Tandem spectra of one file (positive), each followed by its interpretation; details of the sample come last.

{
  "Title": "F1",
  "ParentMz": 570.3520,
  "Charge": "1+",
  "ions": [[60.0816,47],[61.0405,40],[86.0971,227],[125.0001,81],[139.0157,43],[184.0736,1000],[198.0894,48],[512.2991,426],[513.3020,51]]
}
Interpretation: Low-mass fragments fit 86.0971 C5H12N+. Ranked ion formulas (unconfirmed): C30H49N3NaO6+, score 0.26. RT = 1.2 min

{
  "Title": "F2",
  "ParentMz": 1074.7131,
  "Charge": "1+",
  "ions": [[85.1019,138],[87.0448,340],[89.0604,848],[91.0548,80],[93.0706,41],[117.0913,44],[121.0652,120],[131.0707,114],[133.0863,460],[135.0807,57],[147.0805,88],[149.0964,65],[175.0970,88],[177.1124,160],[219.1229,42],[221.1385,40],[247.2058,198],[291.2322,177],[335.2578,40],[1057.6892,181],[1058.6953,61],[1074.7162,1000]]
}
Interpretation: Mass differences fit NH3 to 1057.6892. Low-mass fragments fit 121.0652 C8H9O+, 91.0548 C7H7+, 89.0604 C4H9O2+, 87.0448 C4H7O2+, 85.1019 C6H13+. Commonly read as 89.0604 (polyethylene glycol unit), though other structures fit. RT = 1.2 min

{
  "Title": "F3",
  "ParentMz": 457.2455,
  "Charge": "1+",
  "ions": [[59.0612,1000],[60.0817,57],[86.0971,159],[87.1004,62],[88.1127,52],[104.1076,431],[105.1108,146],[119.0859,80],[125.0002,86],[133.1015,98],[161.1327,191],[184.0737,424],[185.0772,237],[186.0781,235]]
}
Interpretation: Low-mass fragments fit 161.1327 C12H17+, 133.1015 C10H13+, 119.0859 C9H11+, 104.1076 C5H14NO+, 88.1127 C5H14N+, 86.0971 C5H12N+, 60.0817 C3H10N+, 59.0612 C2H7N2+. Commonly read as 104.1076 (choline), though other structures fit. RT = 1.1 min

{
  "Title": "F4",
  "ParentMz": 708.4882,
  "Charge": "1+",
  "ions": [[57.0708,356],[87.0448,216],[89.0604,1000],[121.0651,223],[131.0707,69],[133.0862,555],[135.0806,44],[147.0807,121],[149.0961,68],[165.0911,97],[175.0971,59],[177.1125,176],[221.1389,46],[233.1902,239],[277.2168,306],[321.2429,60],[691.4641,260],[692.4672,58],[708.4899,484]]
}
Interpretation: [M+NH4]+ of C36H66O12; best candidate, uncertain: Octoxynol-11, CC(C)(C)CC(C)(C)c1ccc(OCCOCCOCCOCCOCCOCCOCCOCCOCCOCCOCCO)cc1. Class: Benzene and substituted derivatives. Estimated probability 0.64. RT = 1.2 min.
Peaks:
  m/z 57.0708 C4H9+
  m/z 87.0448 C4H7O2+
  m/z 89.0604 C4H9O2+
  m/z 121.0651 C8H9O+
  m/z 131.0707 C6H11O3+
  m/z 133.0862 C6H13O3+
  m/z 135.0806 C9H11O+
  m/z 147.0807 C10H11O+
  m/z 149.0961 C10H13O+
  m/z 165.0911 C10H13O2+
  m/z 175.0971 C8H15O4+
  m/z 177.1125 C8H17O4+
  m/z 221.1389 C10H21O5+
  m/z 233.1902 C16H25O+
  m/z 277.2168 C18H29O2+
  m/z 321.2429 C20H33O3+
  m/z 691.4641 C36H67O12+ (NH3 lost)
  m/z 708.4899 C36H70NO12+ (precursor)
Structure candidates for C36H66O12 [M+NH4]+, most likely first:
  64% Octoxynol-11, CC(C)(C)CC(C)(C)c1ccc(OCCOCCOCCOCCOCCOCCOCCOCCOCCOCCOCCO)cc1
  3% CCCCCCCCc1ccc(OCCOCCOCCOCCOCCOCCOCCOCCOCCOCCOCCO)cc1
  33% something else

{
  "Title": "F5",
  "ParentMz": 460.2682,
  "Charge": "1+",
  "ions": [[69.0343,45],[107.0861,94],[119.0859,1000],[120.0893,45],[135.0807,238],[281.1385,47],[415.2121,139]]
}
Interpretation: Mass differences fit C2H7N to 415.2121. Low-mass fragments fit 119.0859 C9H11+, 107.0861 C8H11+. RT = 1.2 min

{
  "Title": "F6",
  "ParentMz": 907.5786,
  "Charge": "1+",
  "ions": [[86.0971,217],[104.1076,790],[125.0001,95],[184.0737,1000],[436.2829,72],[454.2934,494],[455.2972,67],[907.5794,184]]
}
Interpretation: Best ion formula, uncertain: C42H89N2O14P2+. Class: Glycerophospholipids. Estimated probability 0.84. RT = 1.1 min.
Peaks:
  m/z 86.0971 C5H12N+
  m/z 104.1076 C5H14NO+
  m/z 125.0001 C2H6O4P+
  m/z 184.0737 C5H15NO4P+
  m/z 436.2829 C21H43NO6P+
  m/z 454.2934 C21H45NO7P+
  m/z 907.5794 C42H89N2O14P2+ (precursor)

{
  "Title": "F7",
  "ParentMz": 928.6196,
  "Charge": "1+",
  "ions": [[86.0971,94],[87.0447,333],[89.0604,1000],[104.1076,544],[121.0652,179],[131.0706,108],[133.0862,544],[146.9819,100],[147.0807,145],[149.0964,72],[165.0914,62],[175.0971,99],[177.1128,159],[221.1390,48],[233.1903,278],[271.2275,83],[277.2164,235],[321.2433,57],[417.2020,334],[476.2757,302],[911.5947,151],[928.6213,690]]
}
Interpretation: Best ion formula, uncertain: C46H90NO17+. This scan alone may not settle the call. Estimated probability 0.76. RT = 1.1 min.
Peaks:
  m/z 87.0447 C4H7O2+
  m/z 89.0604 C4H9O2+
  m/z 121.0652 C8H9O+
  m/z 131.0706 C6H11O3+
  m/z 133.0862 C6H13O3+
  m/z 147.0807 C10H11O+
  m/z 149.0964 C10H13O+
  m/z 165.0914 C10H13O2+
  m/z 175.0971 C8H15O4+
  m/z 177.1128 C8H17O4+
  m/z 221.1390 C10H21O5+
  m/z 233.1903 C16H25O+
  m/z 271.2275 C16H31O3+
  m/z 277.2164 C18H29O2+
  m/z 321.2433 C20H33O3+
  m/z 417.2020 C19H31NO9+•
  m/z 911.5947 C46H87O17+ (NH3 lost)
  m/z 928.6213 C46H90NO17+ (precursor)

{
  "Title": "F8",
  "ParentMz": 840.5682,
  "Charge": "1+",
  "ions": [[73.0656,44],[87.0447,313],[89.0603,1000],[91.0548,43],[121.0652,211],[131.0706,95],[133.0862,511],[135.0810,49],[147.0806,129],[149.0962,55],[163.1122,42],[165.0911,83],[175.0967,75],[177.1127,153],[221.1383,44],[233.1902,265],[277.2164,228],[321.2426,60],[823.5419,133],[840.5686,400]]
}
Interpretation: Likely formula C42H78O15 ([M+NH4]+, ion C42H82NO15+). Estimated probability 0.73. RT = 1.1 min.
Peaks:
  m/z 73.0656 C4H9O+
  m/z 87.0447 C4H7O2+
  m/z 89.0603 C4H9O2+
  m/z 91.0548 C7H7+
  m/z 121.0652 C8H9O+
  m/z 131.0706 C6H11O3+
  m/z 133.0862 C6H13O3+
  m/z 135.0810 C9H11O+
  m/z 147.0806 C10H11O+
  m/z 149.0962 C10H13O+
  m/z 163.1122 C11H15O+
  m/z 165.0911 C10H13O2+
  m/z 175.0967 C8H15O4+
  m/z 177.1127 C8H17O4+
  m/z 221.1383 C10H21O5+
  m/z 233.1902 C16H25O+
  m/z 277.2164 C18H29O2+
  m/z 321.2426 C20H33O3+
  m/z 823.5419 C42H79O15+ (NH3 lost)
  m/z 840.5686 C42H82NO15+ (precursor)
Structure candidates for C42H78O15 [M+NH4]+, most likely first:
  30% Triton X-100.14, CC(C)(C)CC(C)(C)c1ccc(OCCOCCOCCOCCOCCOCCOCCOCCOCCOCCOCCOCCOCCOCCO)cc1
  15% CCCCCCCCc1ccc(OCCOCCOCCOCCOCCOCCOCCOCCOCCOCCOCCOCCOCCOCCO)cc1
  55% something else

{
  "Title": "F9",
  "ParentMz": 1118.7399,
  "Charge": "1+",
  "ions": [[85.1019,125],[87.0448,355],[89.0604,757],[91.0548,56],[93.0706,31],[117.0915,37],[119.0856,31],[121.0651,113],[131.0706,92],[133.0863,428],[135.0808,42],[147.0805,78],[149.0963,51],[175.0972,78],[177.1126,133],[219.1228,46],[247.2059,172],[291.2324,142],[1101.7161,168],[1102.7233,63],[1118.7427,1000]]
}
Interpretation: Mass differences fit NH3 to 1101.7161. Low-mass fragments fit 91.0548 C7H7+, 89.0604 C4H9O2+, 87.0448 C4H7O2+, 85.1019 C6H13+. Commonly read as 89.0604 (polyethylene glycol unit), though other structures fit. RT = 1.2 min

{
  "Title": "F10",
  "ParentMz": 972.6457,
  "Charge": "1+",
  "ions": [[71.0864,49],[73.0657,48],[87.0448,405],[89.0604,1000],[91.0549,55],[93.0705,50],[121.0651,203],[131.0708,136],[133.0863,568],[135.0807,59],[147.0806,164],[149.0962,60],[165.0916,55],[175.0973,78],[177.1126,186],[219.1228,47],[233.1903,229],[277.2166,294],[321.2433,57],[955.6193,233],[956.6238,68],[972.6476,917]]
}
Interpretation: Likely formula C48H90O18 ([M+NH4]+, ion C48H94NO18+). Estimated probability 0.70. RT = 1.1 min.
Peaks:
  m/z 71.0864 C5H11+
  m/z 73.0657 C4H9O+
  m/z 87.0448 C4H7O2+
  m/z 89.0604 C4H9O2+
  m/z 91.0549 C7H7+
  m/z 93.0705 C7H9+
  m/z 121.0651 C8H9O+
  m/z 131.0708 C6H11O3+
  m/z 133.0863 C6H13O3+
  m/z 135.0807 C9H11O+
  m/z 147.0806 C10H11O+
  m/z 149.0962 C10H13O+
  m/z 165.0916 C10H13O2+
  m/z 175.0973 C8H15O4+
  m/z 177.1126 C8H17O4+
  m/z 219.1228 C10H19O5+
  m/z 233.1903 C16H25O+
  m/z 277.2166 C18H29O2+
  m/z 321.2433 C20H33O3+
  m/z 955.6193 C48H91O18+ (NH3 lost)
  m/z 972.6476 C48H94NO18+ (precursor)
Structure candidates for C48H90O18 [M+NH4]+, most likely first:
  41% CC(C)(C)CC(C)(C)c1ccc(OCCOCCOCCOCCOCCOCCOCCOCCOCCOCCOCCOCCOCCOCCOCCOCCOCCO)cc1
  9% CCCCCCCCc1ccc(OCCOCCOCCOCCOCCOCCOCCOCCOCCOCCOCCOCCOCCOCCOCCOCCOCCO)cc1
  50% something else

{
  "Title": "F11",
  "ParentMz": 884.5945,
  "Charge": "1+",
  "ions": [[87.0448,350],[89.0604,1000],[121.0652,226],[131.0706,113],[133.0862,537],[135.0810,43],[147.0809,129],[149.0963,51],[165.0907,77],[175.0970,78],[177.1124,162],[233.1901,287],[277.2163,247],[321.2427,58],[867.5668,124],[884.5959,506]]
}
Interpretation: [M+NH4]+ of C44H82O16; best candidate, uncertain: CC(C)(C)CC(C)(C)c1ccc(OCCOCCOCCOCCOCCOCCOCCOCCOCCOCCOCCOCCOCCOCCOCCO)cc1. Estimated probability 0.56. RT = 1.1 min.
Peaks:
  m/z 87.0448 C4H7O2+
  m/z 89.0604 C4H9O2+
  m/z 121.0652 C8H9O+
  m/z 131.0706 C6H11O3+
  m/z 133.0862 C6H13O3+
  m/z 135.0810 C9H11O+
  m/z 147.0809 C10H11O+
  m/z 149.0963 C10H13O+
  m/z 165.0907 C10H13O2+
  m/z 175.0970 C8H15O4+
  m/z 177.1124 C8H17O4+
  m/z 233.1901 C16H25O+
  m/z 277.2163 C18H29O2+
  m/z 321.2427 C20H33O3+
  m/z 867.5668 C44H83O16+ (NH3 lost)
  m/z 884.5959 C44H86NO16+ (precursor)
Structure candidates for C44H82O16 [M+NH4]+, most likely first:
  56% CC(C)(C)CC(C)(C)c1ccc(OCCOCCOCCOCCOCCOCCOCCOCCOCCOCCOCCOCCOCCOCCOCCO)cc1
  44% something else

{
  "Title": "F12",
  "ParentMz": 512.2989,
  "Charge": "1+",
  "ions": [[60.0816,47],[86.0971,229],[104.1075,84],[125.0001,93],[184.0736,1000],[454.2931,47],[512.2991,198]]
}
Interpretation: Tentatively the lipid PC 15:0;O (C23H46NO9P, [M+H]+). Estimated probability 0.68. RT = 1.2 min.
Peaks:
  m/z 60.0816 C3H10N+
  m/z 86.0971 C5H12N+
  m/z 104.1075 C5H14NO+
  m/z 125.0001 C2H6O4P+
  m/z 184.0736 C5H15NO4P+
  m/z 454.2931 C21H45NO7P+ (C2H2O2 lost)
  m/z 512.2991 C23H47NO9P+ (precursor)

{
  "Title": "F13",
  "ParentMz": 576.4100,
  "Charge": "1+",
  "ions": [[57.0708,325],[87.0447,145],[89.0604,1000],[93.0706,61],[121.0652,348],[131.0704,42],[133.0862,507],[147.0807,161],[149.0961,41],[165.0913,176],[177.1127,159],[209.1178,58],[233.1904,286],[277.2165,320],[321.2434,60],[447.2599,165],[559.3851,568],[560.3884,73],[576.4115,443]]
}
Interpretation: [M+NH4]+ of C30H54O9; best candidate, uncertain: Anapoe-X-114, CC(C)(C)CC(C)(C)c1ccc(OCCOCCOCCOCCOCCOCCOCCOCCO)cc1. Estimated probability 0.54. RT = 1.2 min.
Peaks:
  m/z 57.0708 C4H9+
  m/z 87.0447 C4H7O2+
  m/z 89.0604 C4H9O2+
  m/z 93.0706 C7H9+
  m/z 121.0652 C8H9O+
  m/z 131.0704 C6H11O3+
  m/z 133.0862 C6H13O3+
  m/z 147.0807 C10H11O+
  m/z 149.0961 C10H13O+
  m/z 165.0913 C10H13O2+
  m/z 177.1127 C8H17O4+
  m/z 209.1178 C12H17O3+
  m/z 233.1904 C16H25O+
  m/z 277.2165 C18H29O2+
  m/z 447.2599 C22H39O9+
  m/z 559.3851 C30H55O9+ (NH3 lost)
  m/z 576.4115 C30H58NO9+ (precursor)
Structure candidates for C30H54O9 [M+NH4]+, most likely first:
  54% Anapoe-X-114, CC(C)(C)CC(C)(C)c1ccc(OCCOCCOCCOCCOCCOCCOCCOCCO)cc1
  11% CCCCCCCCc1ccc(OCCOCCOCCOCCOCCOCCOCCOCCO)cc1
  35% something else

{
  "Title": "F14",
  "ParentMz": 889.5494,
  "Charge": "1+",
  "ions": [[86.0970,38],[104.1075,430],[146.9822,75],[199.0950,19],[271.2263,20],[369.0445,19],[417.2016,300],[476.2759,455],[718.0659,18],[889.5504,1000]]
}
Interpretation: Best ion formula, uncertain: C44H82NaO16+. This ion alone may not settle the call. RT = 1.2 min

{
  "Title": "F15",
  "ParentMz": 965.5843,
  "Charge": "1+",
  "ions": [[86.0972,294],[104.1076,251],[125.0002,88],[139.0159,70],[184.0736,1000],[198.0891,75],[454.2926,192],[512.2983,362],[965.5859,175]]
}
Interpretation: Low-mass fragments fit 104.1076 C5H14NO+, 86.0972 C5H12N+. Commonly read as 104.1076 (choline), though other structures fit. RT = 1.2 min

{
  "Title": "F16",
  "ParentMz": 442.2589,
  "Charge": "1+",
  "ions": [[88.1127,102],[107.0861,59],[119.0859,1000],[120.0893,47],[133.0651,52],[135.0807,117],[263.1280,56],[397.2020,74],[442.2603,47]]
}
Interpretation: Ranked ion formulas (unconfirmed): C26H36NO5+, score 0.86. Assuming C26H36NO5+: peaks explained: 397.2020 C24H29O5+, 263.1280 C15H19O4+, 135.0807 C9H11O+, 133.0651 C9H9O+, 119.0859 C9H11+, 107.0861 C8H11+, 88.1127 C5H14N+. RT = 1.1 min

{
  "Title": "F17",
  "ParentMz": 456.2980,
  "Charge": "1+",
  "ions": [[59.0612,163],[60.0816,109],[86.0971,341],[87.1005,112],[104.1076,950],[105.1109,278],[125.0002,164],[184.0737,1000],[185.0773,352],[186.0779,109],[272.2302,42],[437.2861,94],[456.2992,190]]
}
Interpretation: Low-mass fragments fit 104.1076 C5H14NO+, 86.0971 C5H12N+, 60.0816 C3H10N+, 59.0612 C2H7N2+. Commonly read as 104.1076 (choline), though other structures fit. RT = 1.2 min

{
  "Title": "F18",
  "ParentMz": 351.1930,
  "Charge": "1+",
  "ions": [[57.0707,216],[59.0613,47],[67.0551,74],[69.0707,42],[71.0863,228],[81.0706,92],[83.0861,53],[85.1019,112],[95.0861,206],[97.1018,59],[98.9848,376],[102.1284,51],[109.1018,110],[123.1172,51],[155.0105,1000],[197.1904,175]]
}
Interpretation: Tentatively the lipid LPA 13:0 (C16H33O7P, [M+H-H2O]+). Estimated probability 0.53. RT = 1.1 min.
Peaks:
  m/z 57.0707 C4H9+
  m/z 67.0551 C5H7+
  m/z 69.0707 C5H9+
  m/z 71.0863 C5H11+
  m/z 81.0706 C6H9+
  m/z 83.0861 C6H11+
  m/z 85.1019 C6H13+
  m/z 95.0861 C7H11+
  m/z 97.1018 C7H13+
  m/z 98.9848 H4O4P+
  m/z 109.1018 C8H13+
  m/z 123.1172 C9H15+
  m/z 155.0105 C3H8O5P+
  m/z 197.1904 C13H25O+

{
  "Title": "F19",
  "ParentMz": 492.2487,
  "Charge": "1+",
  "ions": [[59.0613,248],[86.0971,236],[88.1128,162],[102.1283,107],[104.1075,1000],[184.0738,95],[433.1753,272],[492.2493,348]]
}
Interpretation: Likely the lipid LPC 13:0 (C21H44NO7P, [M+K]+). Estimated probability 0.75. RT = 1.1 min.
Peaks:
  m/z 86.0971 C5H12N+
  m/z 88.1128 C5H14N+
  m/z 102.1283 C6H16N+
  m/z 104.1075 C5H14NO+
  m/z 433.1753 C18H35KO7P+ (C3H9N lost)
  m/z 492.2493 C21H44KNO7P+ (precursor)

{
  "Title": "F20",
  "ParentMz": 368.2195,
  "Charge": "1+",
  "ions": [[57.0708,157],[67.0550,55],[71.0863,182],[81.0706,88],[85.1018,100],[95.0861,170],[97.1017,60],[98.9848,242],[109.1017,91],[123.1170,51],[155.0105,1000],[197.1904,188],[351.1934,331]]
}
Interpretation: Mass differences fit NH3 to 351.1934. Low-mass fragments fit 123.1170 C9H15+, 109.1017 C8H13+, 97.1017 C7H13+, 95.0861 C7H11+, 85.1018 C6H13+, 81.0706 C6H9+, 71.0863 C5H11+, 67.0550 C5H7+, 57.0708 C4H9+. Ranked ion formulas (unconfirmed): C21H31NNaO3+, score 0.15. RT = 1.1 min

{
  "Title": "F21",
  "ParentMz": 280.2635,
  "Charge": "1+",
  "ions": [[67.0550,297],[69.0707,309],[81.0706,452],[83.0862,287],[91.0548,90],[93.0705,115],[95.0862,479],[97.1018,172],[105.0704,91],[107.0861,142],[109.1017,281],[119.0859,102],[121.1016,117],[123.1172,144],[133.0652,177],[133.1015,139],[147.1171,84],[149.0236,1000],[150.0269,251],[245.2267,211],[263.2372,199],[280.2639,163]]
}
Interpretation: The ion is C18H34NO+. Estimated probability 0.96. RT = 1.1 min.
Peaks:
  m/z 67.0550 C5H7+
  m/z 69.0707 C5H9+
  m/z 81.0706 C6H9+
  m/z 83.0862 C6H11+
  m/z 91.0548 C7H7+
  m/z 93.0705 C7H9+
  m/z 95.0862 C7H11+
  m/z 97.1018 C7H13+
  m/z 105.0704 C8H9+
  m/z 107.0861 C8H11+
  m/z 109.1017 C8H13+
  m/z 119.0859 C9H11+
  m/z 121.1016 C9H13+
  m/z 123.1172 C9H15+
  m/z 133.1015 C10H13+
  m/z 147.1171 C11H15+
  m/z 245.2267 C18H29+ (H2O + NH3 lost)
  m/z 263.2372 C18H31O+ (NH3 lost)
  m/z 280.2639 C18H34NO+ (precursor)

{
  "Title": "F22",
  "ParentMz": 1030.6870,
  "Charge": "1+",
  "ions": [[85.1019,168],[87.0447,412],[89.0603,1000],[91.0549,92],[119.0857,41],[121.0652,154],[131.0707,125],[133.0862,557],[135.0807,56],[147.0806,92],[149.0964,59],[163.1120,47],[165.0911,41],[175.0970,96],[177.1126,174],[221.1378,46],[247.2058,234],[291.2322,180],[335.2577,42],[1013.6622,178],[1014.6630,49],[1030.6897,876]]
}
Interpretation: Likely CCCCCCCCCc1ccc(OCCOCCOCCOCCOCCOCCOCCOCCOCCOCCOCCOCCOCCOCCOCCOCCOCCOCCO)cc1 (C51H96O19, [M+NH4]+). Estimated probability 0.74. RT = 1.2 min.
Peaks:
  m/z 85.1019 C6H13+ (*CCCCCC)
  m/z 87.0447 C4H7O2+
  m/z 89.0603 C4H9O2+ (*CCOCCO)
  m/z 91.0549 C7H7+ benzyl/tropylium
  m/z 119.0857 C9H11+
  m/z 121.0652 C8H9O+
  m/z 131.0707 C6H11O3+
  m/z 133.0862 C6H13O3+ (*CCOCCOCCO)
  m/z 135.0807 C9H11O+
  m/z 147.0806 C10H11O+
  m/z 149.0964 C10H13O+
  m/z 163.1120 C11H15O+
  m/z 165.0911 C10H13O2+
  m/z 175.0970 C8H15O4+
  m/z 177.1126 C8H17O4+ (*CCOCCOCCOCCO)
  m/z 247.2058 C17H27O+ (*CCOc1ccc(CCCCCCCCC)cc1)
  m/z 291.2322 C19H31O2+ (*CCOCCOc1ccc(CCCCCCCCC)cc1)
  m/z 1013.6622 C51H97O19+ (NH3 lost)
  m/z 1030.6897 C51H100NO19+ (precursor)
Structure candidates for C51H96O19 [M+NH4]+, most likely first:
  74% CCCCCCCCCc1ccc(OCCOCCOCCOCCOCCOCCOCCOCCOCCOCCOCCOCCOCCOCCOCCOCCOCCOCCO)cc1
  26% something else

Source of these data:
Sample origin: Homo sapiens
Preparation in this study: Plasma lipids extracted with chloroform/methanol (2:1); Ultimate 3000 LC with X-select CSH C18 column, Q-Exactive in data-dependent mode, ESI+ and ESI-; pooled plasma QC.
Method: positive mode (ESI+)
Material: plasma
Extract: chloroform/methanol (2:1)
Dataset: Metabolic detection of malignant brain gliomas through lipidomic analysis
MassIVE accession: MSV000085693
